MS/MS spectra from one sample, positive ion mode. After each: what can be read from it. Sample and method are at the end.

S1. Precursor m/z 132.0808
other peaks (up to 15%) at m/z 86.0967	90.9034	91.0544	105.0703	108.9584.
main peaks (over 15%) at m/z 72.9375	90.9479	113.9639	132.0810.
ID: Ion formula probably C9H10N+. Much of the strong signal is not assigned to this ion. Retention time: 2.7 min.

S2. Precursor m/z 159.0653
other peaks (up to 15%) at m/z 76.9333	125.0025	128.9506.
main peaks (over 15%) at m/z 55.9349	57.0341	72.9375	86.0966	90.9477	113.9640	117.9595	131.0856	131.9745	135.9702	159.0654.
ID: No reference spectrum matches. No formula scored well. By mass alone: 57.0341 C3H5O+. Retention time: 2.6 min.

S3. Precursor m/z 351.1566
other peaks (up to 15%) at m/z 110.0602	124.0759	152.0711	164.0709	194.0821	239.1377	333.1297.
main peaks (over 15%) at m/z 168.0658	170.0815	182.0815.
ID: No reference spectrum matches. No formula scored well. By mass alone: 170.0815 C8H12NO3+, 168.0658 C8H10NO3+, 152.0711 C8H10NO2+, 124.0759 C7H10NO+, 110.0602 C6H8NO+. Retention time: 2.5 min.

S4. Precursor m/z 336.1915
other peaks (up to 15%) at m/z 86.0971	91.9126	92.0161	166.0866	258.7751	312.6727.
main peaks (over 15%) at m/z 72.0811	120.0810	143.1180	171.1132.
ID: Tentatively Ala-Val-Phe, CC(N)C(=O)NC(C(=O)NC(Cc1ccccc1)C(=O)O)C(C)C or a related isomer (C17H25N3O4, [M+H]+). Likely class: Polypeptides. Estimated probability 0.53. Retention time: 2.5 min.
Possible structures for C17H25N3O4 [M+H]+ (probability): Ala-Val-Phe, CC(N)C(=O)NC(C(=O)NC(Cc1ccccc1)C(=O)O)C(C)C (25%) | Val-Ala-Phe, CC(NC(=O)C(N)C(C)C)C(=O)NC(Cc1ccccc1)C(=O)O (7%) | other (68%)
Fragment ions: 72.0811 C4H10N+ | 86.0971 C5H12N+ | 120.0810 C8H10N+ | 143.1180 C7H15N2O+ | 166.0866 C9H12NO2+ | 171.1132 C8H15N2O2+

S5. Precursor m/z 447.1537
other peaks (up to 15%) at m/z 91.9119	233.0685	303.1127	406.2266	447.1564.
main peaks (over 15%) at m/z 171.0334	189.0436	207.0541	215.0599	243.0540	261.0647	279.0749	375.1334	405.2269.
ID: Ion formula probably C23H24N2NaO6+. Another ion of the same compound would help confirm this. Estimated probability 0.65. Retention time: 2.6 min.
Fragment ions: 233.0685 C13H10N2NaO+ | 243.0540 C14H8N2NaO+ | 261.0647 C14H10N2NaO2+ | 279.0749 C14H12N2NaO3+ | 303.1127 C19H15N2O2+ | 447.1564 C23H24N2NaO6+ (precursor)

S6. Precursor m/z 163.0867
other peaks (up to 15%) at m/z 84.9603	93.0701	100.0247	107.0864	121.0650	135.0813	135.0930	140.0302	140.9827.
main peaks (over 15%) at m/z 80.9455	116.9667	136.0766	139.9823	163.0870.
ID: Ion formula probably C9H11N2O+. Retention time: 2.6 min.

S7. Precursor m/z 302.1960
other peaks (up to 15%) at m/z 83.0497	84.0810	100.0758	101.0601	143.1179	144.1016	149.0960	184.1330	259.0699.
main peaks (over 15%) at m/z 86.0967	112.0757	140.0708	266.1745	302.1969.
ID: Likely formula C15H27NO5 ([M+H]+, ion C15H28NO5+). Estimated probability 0.90. Retention time: 2.6 min.
Fragment ions: 83.0497 C5H7O+ | 84.0810 C5H10N+ | 86.0967 C5H12N+ | 100.0758 C5H10NO+ | 101.0601 C5H9O2+ | 112.0757 C6H10NO+ | 140.0708 C7H10NO2+ | 144.1016 C7H14NO2+ | 149.0960 C10H13O+ | 184.1330 C10H18NO2+ | 266.1745 C15H24NO3+ (2 H2O lost) | 302.1969 C15H28NO5+ (precursor)

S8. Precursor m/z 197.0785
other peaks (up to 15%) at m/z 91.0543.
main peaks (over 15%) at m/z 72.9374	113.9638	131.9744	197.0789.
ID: Likely inorganic or metal-containing ion. Estimated probability 0.80. Retention time: 2.7 min.

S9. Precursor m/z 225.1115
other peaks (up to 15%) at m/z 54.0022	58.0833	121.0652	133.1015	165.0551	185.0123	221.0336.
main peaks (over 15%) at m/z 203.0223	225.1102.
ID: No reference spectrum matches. No formula scored well. By mass alone: 133.1015 C10H13+, 121.0652 C8H9O+. Retention time: 2.5 min.

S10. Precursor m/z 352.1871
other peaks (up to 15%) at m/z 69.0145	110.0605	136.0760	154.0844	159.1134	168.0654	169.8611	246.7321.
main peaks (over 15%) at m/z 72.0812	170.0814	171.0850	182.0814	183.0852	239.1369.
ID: Likely formula C17H25N3O5 ([M+H]+, ion C17H26N3O5+). Likely class: Polypeptides. This scan alone may not settle the call. Estimated probability 0.84. Retention time: 2.5 min.
Possible structures for C17H25N3O5 [M+H]+ (probability): Val-Ser-Phe, CC(C)C(N)C(=O)NC(CO)C(=O)NC(Cc1ccccc1)C(=O)O (21%) | other (79%)
Fragment ions: 72.0812 C4H10N+ | 110.0605 C6H8NO+ | 136.0760 C8H10NO+ | 159.1134 C7H15N2O2+ | 168.0654 C8H10NO3+ | 170.0814 C8H12NO3+ | 182.0814 C9H12NO3+

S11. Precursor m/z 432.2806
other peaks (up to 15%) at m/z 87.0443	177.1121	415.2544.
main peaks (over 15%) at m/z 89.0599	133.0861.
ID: [M+NH4]+ of C18H38O10, probably Nonaethylene glycol, OCCOCCOCCOCCOCCOCCOCCOCCOCCO. Likely class: Organooxygen compounds. Estimated probability 0.88. Retention time: 2.6 min.
Possible structures for C18H38O10 [M+NH4]+ (probability): Nonaethylene glycol, OCCOCCOCCOCCOCCOCCOCCOCCOCCO (88%) | other (12%)
Fragment ions: 87.0443 C4H7O2+ | 89.0599 C4H9O2+ (piece *CCOCCO) | 133.0861 C6H13O3+ (piece *CCOCCOCCO) | 177.1121 C8H17O4+ (piece *CCOCCOCCOCCO) | 415.2544 C18H39O10+ (NH3 lost)

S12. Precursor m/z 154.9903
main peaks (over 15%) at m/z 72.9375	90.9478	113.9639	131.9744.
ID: Likely inorganic or metal-containing ion. Estimated probability 0.80. Retention time: 2.8 min.

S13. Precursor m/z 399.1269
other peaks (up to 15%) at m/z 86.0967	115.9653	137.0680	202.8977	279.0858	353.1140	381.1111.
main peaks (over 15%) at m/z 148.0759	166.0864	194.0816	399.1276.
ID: [M+Na]+ of C17H20N4O6, probably Riboflavin, Cc1cc2nc3c(=O)[nH]c(=O)nc-3n(CC(O)C(O)C(O)CO)c2cc1C. Estimated probability 0.86. Retention time: 2.5 min.
Possible structures for C17H20N4O6 [M+Na]+ (probability): Riboflavin, Cc1cc2nc3c(=O)[nH]c(=O)nc-3n(CC(O)C(O)C(O)CO)c2cc1C (86%) | other (14%)
Fragment ions: 86.0967 C5H12N+ | 148.0759 C9H10NO+ | 166.0864 C9H12NO2+ | 194.0816 C10H12NO3+ | 399.1276 C17H20N4NaO6+ (precursor)

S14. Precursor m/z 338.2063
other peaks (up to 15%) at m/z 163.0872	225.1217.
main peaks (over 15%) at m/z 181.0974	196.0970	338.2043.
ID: Ion formula probably C15H29N3NaO4+. This scan alone may not settle the call. Estimated probability 0.79. Retention time: 2.8 min.
Fragment ions: 163.0872 C9H11N2O+ | 181.0974 C9H13N2O2+ | 196.0970 C10H14NO3+ | 225.1217 C9H18N2NaO3+ | 338.2043 C15H29N3NaO4+ (precursor)

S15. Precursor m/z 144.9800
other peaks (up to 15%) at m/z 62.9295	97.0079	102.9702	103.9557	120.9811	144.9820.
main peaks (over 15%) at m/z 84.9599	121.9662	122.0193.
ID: Likely inorganic or metal-containing ion. Estimated probability 0.80. Retention time: 2.5 min.

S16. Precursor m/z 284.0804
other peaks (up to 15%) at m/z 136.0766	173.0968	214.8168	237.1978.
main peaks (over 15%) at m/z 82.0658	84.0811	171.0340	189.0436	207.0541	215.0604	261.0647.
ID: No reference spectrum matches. No formula scored well. By mass alone: 84.0811 C5H10N+, 82.0658 C5H8N+. Retention time: 2.6 min.

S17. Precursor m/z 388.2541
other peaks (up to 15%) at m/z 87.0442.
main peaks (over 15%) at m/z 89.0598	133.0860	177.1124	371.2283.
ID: [M+NH4]+ of C16H34O9, probably Octaethylene glycol, OCCOCCOCCOCCOCCOCCOCCOCCO. Likely class: Organooxygen compounds. Estimated probability 0.90. Retention time: 2.5 min.
Possible structures for C16H34O9 [M+NH4]+ (probability): Octaethylene glycol, OCCOCCOCCOCCOCCOCCOCCOCCO (90%) | other (10%)
Fragment ions: 87.0442 C4H7O2+ | 89.0598 C4H9O2+ (piece *CCOCCO) | 133.0860 C6H13O3+ (piece *CCOCCOCCO) | 177.1124 C8H17O4+ (piece *CCOCCOCCOCCO) | 371.2283 C16H35O9+ (NH3 lost)

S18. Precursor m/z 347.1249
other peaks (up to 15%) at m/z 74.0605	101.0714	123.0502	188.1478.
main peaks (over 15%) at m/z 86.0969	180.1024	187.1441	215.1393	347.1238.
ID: Ion formula probably C17H19N2O6+. This scan alone may not settle the call. Retention time: 2.7 min.

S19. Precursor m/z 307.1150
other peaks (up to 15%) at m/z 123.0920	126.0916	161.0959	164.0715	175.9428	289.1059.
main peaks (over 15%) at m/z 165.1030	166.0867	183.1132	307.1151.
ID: Ion formula probably C14H20NaO6+. This scan alone may not settle the call. Retention time: 2.7 min.

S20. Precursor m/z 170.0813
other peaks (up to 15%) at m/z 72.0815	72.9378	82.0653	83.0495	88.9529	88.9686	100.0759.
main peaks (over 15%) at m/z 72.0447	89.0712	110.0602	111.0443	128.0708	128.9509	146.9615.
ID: Ion formula C8H12NO3+; adduct and structure open. Estimated probability 0.96. Retention time: 2.7 min.
Fragment ions: 72.0447 C3H6NO+ (C5H6O2 lost) | 72.0815 C4H10N+ (C4H2O3 lost) | 82.0653 C5H8N+ (C3H4O3 lost) | 83.0495 C5H7O+ (C3H5NO2 lost) | 100.0759 C5H10NO+ (C3H2O2 lost) | 110.0602 C6H8NO+ (C2H4O2 lost) | 111.0443 C6H7O2+ (C2H5NO lost) | 128.0708 C6H10NO2+ (C2H2O lost)

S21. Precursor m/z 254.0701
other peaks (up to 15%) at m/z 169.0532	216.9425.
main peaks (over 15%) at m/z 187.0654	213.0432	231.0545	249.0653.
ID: Likely metal adduct ion. Estimated probability 0.73. Retention time: 2.7 min.

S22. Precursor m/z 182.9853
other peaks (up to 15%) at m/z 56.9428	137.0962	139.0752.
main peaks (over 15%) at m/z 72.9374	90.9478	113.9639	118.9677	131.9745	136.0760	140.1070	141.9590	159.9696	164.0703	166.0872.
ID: Likely inorganic or metal-containing ion. Estimated probability 0.80. Retention time: 2.7 min.

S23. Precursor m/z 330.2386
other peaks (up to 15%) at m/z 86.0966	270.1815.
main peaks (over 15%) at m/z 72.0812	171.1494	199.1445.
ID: Likely formula C16H31N3O4 ([M+H]+, ion C16H32N3O4+). Estimated probability 0.99. Retention time: 2.6 min.
Possible structures for C16H31N3O4 [M+H]+ (probability): Val-Val-Leu, CC(C)CC(NC(=O)C(NC(=O)C(N)C(C)C)C(C)C)C(=O)O (29%) | Val-Val-Ile, CCC(C)C(NC(=O)C(NC(=O)C(N)C(C)C)C(C)C)C(=O)O (18%) | other (53%)
Fragment ions: 72.0812 C4H10N+ | 86.0966 C5H12N+ | 171.1494 C9H19N2O+ | 199.1445 C10H19N2O2+ | 270.1815 C13H24N3O3+ (C3H8O lost)

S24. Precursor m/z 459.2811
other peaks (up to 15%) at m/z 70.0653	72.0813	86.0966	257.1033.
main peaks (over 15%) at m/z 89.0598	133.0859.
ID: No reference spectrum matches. Candidate ion formulas, none certain: C21H39N4O7+ (score 0.19, explains 94%). By mass alone: 133.0859 C6H13O3+, 89.0598 C4H9O2+, 86.0966 C5H12N+, 72.0813 C4H10N+, 70.0653 C4H8N+. Retention time: 2.8 min.

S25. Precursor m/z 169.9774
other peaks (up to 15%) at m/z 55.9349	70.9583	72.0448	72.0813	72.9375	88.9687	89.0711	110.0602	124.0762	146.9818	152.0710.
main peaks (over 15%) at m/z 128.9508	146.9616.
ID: Likely inorganic or metal-containing ion. Estimated probability 0.80. Retention time: 2.5 min.

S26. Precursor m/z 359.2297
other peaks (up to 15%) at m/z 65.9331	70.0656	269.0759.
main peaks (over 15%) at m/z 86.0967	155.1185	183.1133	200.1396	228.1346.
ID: Tentatively Asn-Ile-Leu, CCC(C)C(NC(=O)C(N)CC(N)=O)C(=O)NC(CC(C)C)C(=O)O or a related isomer (C16H30N4O5, [M+H]+). Likely class: Polypeptides. Estimated probability 0.52. Retention time: 2.7 min.
Fragment ions: 70.0656 C4H8N+ | 86.0967 C5H12N+ | 155.1185 C8H15N2O+ | 183.1133 C9H15N2O2+ | 200.1396 C9H18N3O2+ | 228.1346 C10H18N3O3+

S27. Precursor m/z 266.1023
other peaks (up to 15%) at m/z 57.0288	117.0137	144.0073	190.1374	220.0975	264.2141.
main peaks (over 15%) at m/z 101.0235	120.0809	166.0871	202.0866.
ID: [M+H]+ of C13H15NO5, probably N-succinyl-phenylalanine, O=C(O)CCC(=O)NC(Cc1ccccc1)C(=O)O. Estimated probability 0.75. Retention time: 2.8 min.
Possible structures for C13H15NO5 [M+H]+ (probability): N-succinyl-phenylalanine, O=C(O)CCC(=O)NC(Cc1ccccc1)C(=O)O (75%) | other (25%)
Fragment ions: 101.0235 C4H5O3+ (piece *C(=O)CCC(=O)O) | 120.0809 C8H10N+ phenylalanine immonium | 166.0871 C9H12NO2+ (piece *NC(Cc1ccccc1)C(=O)O) | 202.0866 C12H12NO2+ (CH2O2 + H2O lost) | 220.0975 C12H14NO3+ (CH2O2 lost)

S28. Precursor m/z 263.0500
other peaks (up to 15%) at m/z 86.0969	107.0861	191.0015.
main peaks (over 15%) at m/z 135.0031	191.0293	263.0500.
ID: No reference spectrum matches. Candidate ion formulas, none certain: C10H16O4PS+ (score 0.32, explains 80%). Retention time: 2.6 min.

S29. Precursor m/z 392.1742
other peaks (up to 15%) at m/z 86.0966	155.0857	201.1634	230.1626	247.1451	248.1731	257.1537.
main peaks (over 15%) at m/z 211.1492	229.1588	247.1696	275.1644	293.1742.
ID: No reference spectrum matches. Candidate ion formulas, none certain: C20H27ClN3O3+ (score 0.09, explains 90%). By mass alone: 155.0857 C12H11+, 86.0966 C5H12N+. Retention time: 2.8 min.

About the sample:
Organism or sample type: Rattus norvegicus
Acquired on: Q Exactive
Preparation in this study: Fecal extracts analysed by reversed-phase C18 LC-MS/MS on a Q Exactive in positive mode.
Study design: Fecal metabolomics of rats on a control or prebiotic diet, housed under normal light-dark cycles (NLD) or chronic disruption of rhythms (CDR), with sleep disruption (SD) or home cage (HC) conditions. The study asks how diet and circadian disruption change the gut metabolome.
Run details: treatment: control diet; setting: chronic disruption of rhythms; material: feces
Dataset: ONR Primary - Rat - fecal
Keywords: ONR, Stool, metabolomics, sleep, GNPS
